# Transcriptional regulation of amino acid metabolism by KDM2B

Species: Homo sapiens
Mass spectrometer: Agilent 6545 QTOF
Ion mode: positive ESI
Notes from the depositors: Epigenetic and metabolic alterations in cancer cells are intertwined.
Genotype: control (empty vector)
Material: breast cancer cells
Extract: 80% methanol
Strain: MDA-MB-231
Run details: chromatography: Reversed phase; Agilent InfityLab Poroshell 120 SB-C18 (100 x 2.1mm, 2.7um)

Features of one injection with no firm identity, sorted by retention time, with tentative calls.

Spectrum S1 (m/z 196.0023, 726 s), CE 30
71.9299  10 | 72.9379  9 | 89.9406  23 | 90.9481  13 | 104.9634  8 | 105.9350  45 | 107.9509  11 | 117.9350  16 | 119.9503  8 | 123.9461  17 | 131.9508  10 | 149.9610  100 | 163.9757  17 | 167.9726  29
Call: Likely inorganic or metal-containing ion. Confidence 0.80.

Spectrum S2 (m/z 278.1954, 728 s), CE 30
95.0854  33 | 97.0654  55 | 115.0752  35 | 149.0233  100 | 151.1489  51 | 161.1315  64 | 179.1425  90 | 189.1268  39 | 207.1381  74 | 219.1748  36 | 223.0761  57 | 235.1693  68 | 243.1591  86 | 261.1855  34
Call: Ion C13H28NO5+, likely [M+NH4]+ of C13H24O5; structure open.

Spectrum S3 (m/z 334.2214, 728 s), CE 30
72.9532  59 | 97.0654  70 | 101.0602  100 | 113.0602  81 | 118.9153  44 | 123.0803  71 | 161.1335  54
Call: Tentative composition C16H32NO6+. Confidence 0.68.
Peak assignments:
161.1335 = C12H17+
123.0803 = C8H11O+
113.0602 = C6H9O2+
101.0602 = C5H9O2+
97.0654 = C6H9O+
Chance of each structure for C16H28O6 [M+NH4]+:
27% CCCCOC1C(C2COC(C)(C)O2)OC2OC(C)(C)OC21
3% COC(=O)CCCC1OC2CC(O)CCC2C1C(OC)OC
70% none of these

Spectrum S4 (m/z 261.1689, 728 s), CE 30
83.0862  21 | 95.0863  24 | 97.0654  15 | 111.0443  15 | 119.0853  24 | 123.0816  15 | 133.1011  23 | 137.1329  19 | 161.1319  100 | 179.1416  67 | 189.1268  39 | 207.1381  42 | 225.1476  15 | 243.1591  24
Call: The ion is C13H25O5+. Confidence 1.00.
Peak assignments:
243.1591 = C13H23O4+
207.1381 = C13H19O2+
137.1329 = C10H17+
133.1011 = C10H13+
123.0816 = C8H11O+
119.0853 = C9H11+
111.0443 = C6H7O2+
97.0654 = C6H9O+
95.0863 = C7H11+
83.0862 = C6H11+

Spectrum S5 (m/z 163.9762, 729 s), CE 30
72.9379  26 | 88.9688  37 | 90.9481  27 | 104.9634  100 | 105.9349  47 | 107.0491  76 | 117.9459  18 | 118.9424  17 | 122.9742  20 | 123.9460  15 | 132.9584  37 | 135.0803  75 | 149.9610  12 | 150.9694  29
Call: Likely inorganic or metal-containing ion. Confidence 0.80.

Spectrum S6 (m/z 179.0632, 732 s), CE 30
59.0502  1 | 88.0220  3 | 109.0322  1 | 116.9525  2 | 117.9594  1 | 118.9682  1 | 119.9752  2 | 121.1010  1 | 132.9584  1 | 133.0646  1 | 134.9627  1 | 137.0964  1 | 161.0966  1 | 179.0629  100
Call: No confident formula. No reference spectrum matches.

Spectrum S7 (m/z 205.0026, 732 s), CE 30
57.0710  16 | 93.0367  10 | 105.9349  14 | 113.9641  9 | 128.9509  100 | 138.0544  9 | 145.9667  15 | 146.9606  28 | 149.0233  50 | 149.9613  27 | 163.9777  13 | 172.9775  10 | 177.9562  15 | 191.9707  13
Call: Likely inorganic or metal-containing ion. Confidence 0.80.

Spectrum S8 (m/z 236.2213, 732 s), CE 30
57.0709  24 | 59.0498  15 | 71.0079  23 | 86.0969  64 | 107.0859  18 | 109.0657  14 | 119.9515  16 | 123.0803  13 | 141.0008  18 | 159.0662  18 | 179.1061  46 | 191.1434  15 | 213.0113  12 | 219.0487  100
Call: No confident formula. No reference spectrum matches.

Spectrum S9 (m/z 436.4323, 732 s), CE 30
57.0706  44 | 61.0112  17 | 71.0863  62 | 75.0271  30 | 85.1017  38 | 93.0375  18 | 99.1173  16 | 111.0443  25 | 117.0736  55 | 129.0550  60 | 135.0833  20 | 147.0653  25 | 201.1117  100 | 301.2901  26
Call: Fragments with one fitting formula: 129.0550 C6H9O3+, 111.0443 C6H7O2+, 99.1173 C7H15+, 85.1017 C6H13+, 71.0863 C5H11+, 57.0706 C4H9+. No confident formula. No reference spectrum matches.

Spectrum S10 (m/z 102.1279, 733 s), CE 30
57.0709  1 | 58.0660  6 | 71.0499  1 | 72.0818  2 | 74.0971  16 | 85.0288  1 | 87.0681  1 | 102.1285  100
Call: Likely Triethylamine, CCN(CC)CC (C6H15N, [M+H]+). Likely class: Organonitrogen compounds. Confidence 0.77.
Peak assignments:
102.1285 = C6H16N+ precursor
74.0971 = C4H12N+
72.0818 = C4H10N+
58.0660 = C3H8N+
57.0709 = C4H9+
Chance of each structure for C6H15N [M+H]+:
77% Triethylamine, CCN(CC)CC
23% none of these

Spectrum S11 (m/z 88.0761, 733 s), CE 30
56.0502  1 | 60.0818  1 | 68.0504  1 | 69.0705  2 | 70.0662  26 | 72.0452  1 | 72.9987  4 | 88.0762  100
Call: Precursor loses H2O to 70.0662. Fragments with one fitting formula: 56.0502 C3H6N+. No confident formula. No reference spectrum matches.

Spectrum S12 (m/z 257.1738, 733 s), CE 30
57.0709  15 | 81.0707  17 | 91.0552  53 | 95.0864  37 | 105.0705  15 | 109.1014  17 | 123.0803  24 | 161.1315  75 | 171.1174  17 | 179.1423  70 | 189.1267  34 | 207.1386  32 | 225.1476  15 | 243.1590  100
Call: A weak lead: FA 13:2;O2 methyl ester, C14H24O4, [M+H]+. Confidence 0.55.
Peak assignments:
243.1590 = C13H23O4+
207.1386 = C13H19O2+
171.1174 = C13H15+
123.0803 = C8H11O+
109.1014 = C8H13+
105.0705 = C8H9+
95.0864 = C7H11+
91.0552 = C7H7+
81.0707 = C6H9+
57.0709 = C4H9+

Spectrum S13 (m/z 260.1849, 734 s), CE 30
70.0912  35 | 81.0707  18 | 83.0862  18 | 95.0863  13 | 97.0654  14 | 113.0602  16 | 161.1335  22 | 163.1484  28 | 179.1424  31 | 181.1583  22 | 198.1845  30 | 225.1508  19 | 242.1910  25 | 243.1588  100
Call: Ion C13H26NO4+, likely [M+NH4]+ of C13H22O4; structure open.

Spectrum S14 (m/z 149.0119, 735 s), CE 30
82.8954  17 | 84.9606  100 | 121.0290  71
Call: Likely inorganic or metal-containing ion. A better scan would help confirm this. Confidence 0.78.

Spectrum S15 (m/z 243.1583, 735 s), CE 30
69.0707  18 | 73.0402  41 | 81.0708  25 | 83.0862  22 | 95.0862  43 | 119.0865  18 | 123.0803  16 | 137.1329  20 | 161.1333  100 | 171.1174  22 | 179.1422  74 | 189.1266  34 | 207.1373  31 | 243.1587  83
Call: Ion C13H23O4+, likely [M+H]+ of C13H22O4; structure open. Likely class: Fatty Acyls. Confidence 0.93.
Peak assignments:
243.1587 = C13H23O4+ precursor
171.1174 = C13H15+
161.1333 = C12H17+
137.1329 = C10H17+
123.0803 = C8H11O+
119.0865 = C9H11+
95.0862 = C7H11+
83.0862 = C6H11+
81.0708 = C6H9+
69.0707 = C5H9+

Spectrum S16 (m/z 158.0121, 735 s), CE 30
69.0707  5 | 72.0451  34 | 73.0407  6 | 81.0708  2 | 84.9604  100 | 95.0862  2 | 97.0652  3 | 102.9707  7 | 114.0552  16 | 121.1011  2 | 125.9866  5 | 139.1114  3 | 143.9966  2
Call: No confident formula. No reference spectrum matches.

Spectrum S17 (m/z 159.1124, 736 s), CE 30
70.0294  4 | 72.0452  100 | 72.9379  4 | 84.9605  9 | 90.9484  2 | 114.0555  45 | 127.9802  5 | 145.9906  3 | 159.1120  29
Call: [M+H]+ of C7H14N2O2; best candidate, uncertain: N,N-dimethylmorpholine-4-carboxamide, CN(C)C(=O)N1CCOCC1. Confidence 0.55.
Peak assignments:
159.1120 = C7H15N2O2+ precursor
114.0555 = C5H8NO2+
72.0452 = C3H6NO+
Chance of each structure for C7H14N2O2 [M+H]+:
55% N,N-dimethylmorpholine-4-carboxamide, CN(C)C(=O)N1CCOCC1
45% none of these

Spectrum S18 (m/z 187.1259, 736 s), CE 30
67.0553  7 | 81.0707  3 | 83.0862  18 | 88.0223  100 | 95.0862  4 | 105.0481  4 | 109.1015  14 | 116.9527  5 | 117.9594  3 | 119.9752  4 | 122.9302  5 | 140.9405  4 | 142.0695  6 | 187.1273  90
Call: Tentative composition C9H19N2S+. Confidence 0.68.
Peak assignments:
187.1273 = C9H19N2S+ precursor
142.0695 = C7H12NS+
109.1015 = C8H13+
95.0862 = C7H11+
88.0223 = C3H6NS+
83.0862 = C6H11+
67.0553 = C5H7+
Chance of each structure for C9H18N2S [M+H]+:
41% 3-cyclohexyl-1,1-dimethylthiourea, CN(C)C(=S)NC1CCCCC1
59% none of these

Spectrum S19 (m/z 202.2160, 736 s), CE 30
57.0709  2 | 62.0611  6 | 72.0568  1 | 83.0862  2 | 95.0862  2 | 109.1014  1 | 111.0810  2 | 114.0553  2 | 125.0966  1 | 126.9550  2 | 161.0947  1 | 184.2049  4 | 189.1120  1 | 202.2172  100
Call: The ion is C12H28NO+.

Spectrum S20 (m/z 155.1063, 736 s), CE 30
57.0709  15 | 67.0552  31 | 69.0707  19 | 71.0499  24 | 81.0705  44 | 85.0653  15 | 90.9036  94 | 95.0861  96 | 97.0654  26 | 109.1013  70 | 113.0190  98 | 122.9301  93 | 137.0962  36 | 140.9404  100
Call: Ion C9H15O2+, likely [M+H]+ of C9H14O2; structure open.

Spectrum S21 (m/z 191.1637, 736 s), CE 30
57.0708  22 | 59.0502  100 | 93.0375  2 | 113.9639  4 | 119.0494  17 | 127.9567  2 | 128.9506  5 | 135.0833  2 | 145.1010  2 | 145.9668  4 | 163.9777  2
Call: Ion C10H23O3+, likely [M+H]+ of C10H22O3; structure open. Likely class: Organooxygen compounds. A better scan would help confirm this. Confidence 0.78.
Peak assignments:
59.0502 = C3H7O+
57.0708 = C4H9+
Chance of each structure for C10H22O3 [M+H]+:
7% 1-(1-butoxypropan-2-yloxy)propan-2-ol, CCCCOCC(C)OCC(C)O
3% 3-(3-butoxypropoxy)propan-1-ol, CCCCOCCCOCCCO (in silico)
90% none of these

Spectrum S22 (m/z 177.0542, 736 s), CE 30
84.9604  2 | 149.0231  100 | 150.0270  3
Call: Likely Monoethyl phthalate, CCOC(=O)c1ccccc1C(=O)O (C10H10O4, [M+H-H2O]+). Confidence 0.75.
Peak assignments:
149.0231 = C8H5O3+
Chance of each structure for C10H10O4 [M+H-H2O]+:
75% Monoethyl phthalate, CCOC(=O)c1ccccc1C(=O)O
25% none of these

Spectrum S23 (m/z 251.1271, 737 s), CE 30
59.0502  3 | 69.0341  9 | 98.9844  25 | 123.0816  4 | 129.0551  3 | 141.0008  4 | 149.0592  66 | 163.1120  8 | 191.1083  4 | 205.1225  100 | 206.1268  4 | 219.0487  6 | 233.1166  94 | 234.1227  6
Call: The ion is C14H19O4+. This ion alone may not settle the call.

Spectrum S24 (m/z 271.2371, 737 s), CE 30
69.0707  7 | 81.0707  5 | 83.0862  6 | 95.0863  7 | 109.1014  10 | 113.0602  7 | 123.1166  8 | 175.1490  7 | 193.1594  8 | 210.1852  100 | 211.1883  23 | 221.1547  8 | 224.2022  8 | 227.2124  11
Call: Tentative composition C15H31N2O2+. Confidence 0.59.
Peak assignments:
227.2124 = C13H27N2O+
224.2022 = C14H26NO+
210.1852 = C13H24NO+
193.1594 = C13H21O+
175.1490 = C13H19+
123.1166 = C9H15+
113.0602 = C6H9O2+
109.1014 = C8H13+
95.0863 = C7H11+
83.0862 = C6H11+
81.0707 = C6H9+
69.0707 = C5H9+

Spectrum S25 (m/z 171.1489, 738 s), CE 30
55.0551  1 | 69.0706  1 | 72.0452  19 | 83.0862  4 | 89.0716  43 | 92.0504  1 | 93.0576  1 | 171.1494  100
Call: [M+H]+ of C9H18N2O; best candidate, uncertain: 3-Cyclohexyl-1,1-dimethylurea, CN(C)C(=O)NC1CCCCC1. Confidence 0.66.
Peak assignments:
171.1494 = C9H19N2O+ precursor
89.0716 = C3H9N2O+
83.0862 = C6H11+
72.0452 = C3H6NO+
Chance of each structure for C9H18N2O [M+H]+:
66% 3-Cyclohexyl-1,1-dimethylurea, CN(C)C(=O)NC1CCCCC1
34% none of these

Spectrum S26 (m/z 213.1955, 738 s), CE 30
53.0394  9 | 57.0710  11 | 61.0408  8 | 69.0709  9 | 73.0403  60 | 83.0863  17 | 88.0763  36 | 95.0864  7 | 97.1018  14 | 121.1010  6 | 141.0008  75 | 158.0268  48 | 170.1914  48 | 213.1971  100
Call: Ion C12H25N2O+, likely [M+H]+ of C12H24N2O; structure open. Confidence 0.79.
Peak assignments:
213.1971 = C12H25N2O+ precursor
170.1914 = C11H24N+
121.1010 = C9H13+
97.1018 = C7H13+
95.0864 = C7H11+
88.0763 = C4H10NO+
83.0863 = C6H11+
73.0403 = C2H5N2O+
69.0709 = C5H9+
57.0710 = C4H9+
53.0394 = C4H5+
Chance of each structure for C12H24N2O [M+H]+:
11% CCCCCCCCC=CCNC(N)=O (in silico)
3% 5-nonyl-4,5-dihydro-1,3-oxazol-2-amine, CCCCCCCCCC1CN=C(N)O1
86% none of these

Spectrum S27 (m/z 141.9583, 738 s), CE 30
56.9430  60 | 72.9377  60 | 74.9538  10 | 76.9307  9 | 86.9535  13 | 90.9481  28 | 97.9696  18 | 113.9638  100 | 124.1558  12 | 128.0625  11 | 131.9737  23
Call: Likely inorganic or metal-containing ion. Confidence 0.80.

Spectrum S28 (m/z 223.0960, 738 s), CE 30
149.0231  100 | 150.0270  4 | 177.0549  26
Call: Likely Diethyl phthalate, CCOC(=O)c1ccccc1C(=O)OCC (C12H14O4, [M+H]+). A better scan would help confirm this. Confidence 0.80.
Peak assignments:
177.0549 = C10H9O3+
149.0231 = C8H5O3+
Chance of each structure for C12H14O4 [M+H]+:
80% Diethyl phthalate, CCOC(=O)c1ccccc1C(=O)OCC
20% none of these

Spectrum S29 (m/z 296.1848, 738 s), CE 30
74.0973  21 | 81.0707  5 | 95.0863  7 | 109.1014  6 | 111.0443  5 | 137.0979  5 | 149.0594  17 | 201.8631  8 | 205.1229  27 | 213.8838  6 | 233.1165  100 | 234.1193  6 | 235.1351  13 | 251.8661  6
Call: The ion is C16H26NO4+.
